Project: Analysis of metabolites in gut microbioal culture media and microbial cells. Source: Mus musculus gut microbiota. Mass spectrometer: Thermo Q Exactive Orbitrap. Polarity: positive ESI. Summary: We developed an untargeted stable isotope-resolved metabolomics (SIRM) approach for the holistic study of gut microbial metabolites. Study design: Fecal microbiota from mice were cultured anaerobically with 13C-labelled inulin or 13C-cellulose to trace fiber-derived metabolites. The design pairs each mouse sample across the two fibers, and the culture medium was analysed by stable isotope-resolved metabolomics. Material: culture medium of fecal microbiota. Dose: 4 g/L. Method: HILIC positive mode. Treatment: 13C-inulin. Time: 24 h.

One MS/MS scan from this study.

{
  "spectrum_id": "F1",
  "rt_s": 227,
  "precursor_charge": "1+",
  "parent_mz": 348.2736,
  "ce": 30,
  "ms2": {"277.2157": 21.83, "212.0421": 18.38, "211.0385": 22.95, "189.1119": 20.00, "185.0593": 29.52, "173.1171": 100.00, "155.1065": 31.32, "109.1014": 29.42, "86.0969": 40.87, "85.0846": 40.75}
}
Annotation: Best ion formula, uncertain: C18H38NO5+.
Peak assignments: m/z 109.1014 C8H13+; m/z 155.1065 C9H15O2+; m/z 173.1171 C9H17O3+; m/z 189.1119 C9H17O4+; m/z 277.2157 C18H29O2+ (H9NO3 lost)
